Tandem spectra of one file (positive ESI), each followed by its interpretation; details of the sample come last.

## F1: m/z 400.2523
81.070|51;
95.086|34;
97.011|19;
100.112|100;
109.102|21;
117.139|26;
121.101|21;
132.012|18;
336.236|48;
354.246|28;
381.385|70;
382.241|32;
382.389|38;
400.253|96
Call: Ion formula C21H38NO4S+; adduct and structure open. A better scan would help confirm this. Confidence 0.93. RT = 322 s.
Peak formulas, by exact mass: 81.070 C6H9+; 95.086 C7H11+; 97.011 C5H5S+; 100.112 C6H14N+; 109.102 C8H13+; 121.101 C9H13+; 132.012 C4H6NO2S+; 336.236 C20H34NOS+ (loss of CH2O2 + H2O); 354.246 C20H36NO2S+ (loss of CH2O2); 382.241 C21H36NO3S+ (loss of H2O); 400.253 C21H38NO4S+ precursor

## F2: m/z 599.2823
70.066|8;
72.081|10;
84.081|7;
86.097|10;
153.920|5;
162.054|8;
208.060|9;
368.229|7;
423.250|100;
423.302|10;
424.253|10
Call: Likely formula C31H44O10 ([M+Na]+, ion C31H44NaO10+). Another ion of the same compound would help confirm this. Confidence 0.83. RT = 336 s.
Peak formulas, by exact mass: 423.250 C25H36NaO4+

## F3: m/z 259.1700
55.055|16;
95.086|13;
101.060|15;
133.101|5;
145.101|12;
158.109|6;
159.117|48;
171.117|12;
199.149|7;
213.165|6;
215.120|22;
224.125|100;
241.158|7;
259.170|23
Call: Ion formula C17H23O2+; adduct and structure open. RT = 301 s

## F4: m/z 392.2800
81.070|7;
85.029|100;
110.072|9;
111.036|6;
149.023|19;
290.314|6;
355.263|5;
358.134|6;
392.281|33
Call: Tentative composition C23H38NO4+. Confidence 0.72. RT = 330 s.
Peak formulas, by exact mass: 81.070 C6H9+; 85.029 C4H5O2+; 149.023 C8H5O3+; 392.281 C23H38NO4+ precursor

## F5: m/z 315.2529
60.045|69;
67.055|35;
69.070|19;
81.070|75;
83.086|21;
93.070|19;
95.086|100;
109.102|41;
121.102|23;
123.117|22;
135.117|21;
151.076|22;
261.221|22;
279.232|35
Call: A weak lead: FA 18:1;O2, C18H34O4, [M+H]+. Confidence 0.57. RT = 318 s.
Peak formulas, by exact mass: 67.055 C5H7+; 69.070 C5H9+; 81.070 C6H9+; 83.086 C6H11+; 93.070 C7H9+; 95.086 C7H11+; 109.102 C8H13+; 121.102 C9H13+; 123.117 C9H15+; 135.117 C10H15+; 151.076 C9H11O2+; 261.221 C18H29O+ (loss of 3 H2O); 279.232 C18H31O2+ (loss of 2 H2O)

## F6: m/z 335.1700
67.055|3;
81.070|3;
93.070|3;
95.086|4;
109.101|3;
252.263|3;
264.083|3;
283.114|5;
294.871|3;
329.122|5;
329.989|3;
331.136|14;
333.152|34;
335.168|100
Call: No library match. No confident formula. Low-mass fragments fit 109.101 C8H13+, 95.086 C7H11+, 93.070 C7H9+, 81.070 C6H9+, 67.055 C5H7+. RT = 361 s

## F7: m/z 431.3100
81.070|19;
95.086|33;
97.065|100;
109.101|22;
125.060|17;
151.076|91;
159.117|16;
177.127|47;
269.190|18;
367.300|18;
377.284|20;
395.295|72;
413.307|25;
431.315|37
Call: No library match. No confident formula. Low-mass fragments fit 159.117 C12H15+, 125.060 C7H9O2+, 109.101 C8H13+, 97.065 C6H9O+, 95.086 C7H11+, 81.070 C6H9+. RT = 372 s

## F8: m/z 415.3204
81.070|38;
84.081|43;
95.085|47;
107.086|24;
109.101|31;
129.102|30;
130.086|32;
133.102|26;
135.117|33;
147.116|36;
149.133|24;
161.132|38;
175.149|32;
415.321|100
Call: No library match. No confident formula. Low-mass fragments fit 161.132 C12H17+, 149.133 C11H17+, 147.116 C11H15+, 135.117 C10H15+, 133.102 C10H13+, 130.086 C6H12NO2+, 129.102 C6H13N2O+, 109.101 C8H13+, 107.086 C8H11+, 95.085 C7H11+, 84.081 C5H10N+, 81.070 C6H9+. RT = 315 s

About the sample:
Source: Mus musculus
MS platform: Q Exactive
Sample: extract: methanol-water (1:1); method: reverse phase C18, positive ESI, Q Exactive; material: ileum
Title: ABX 3D Mouse Plates 1-16
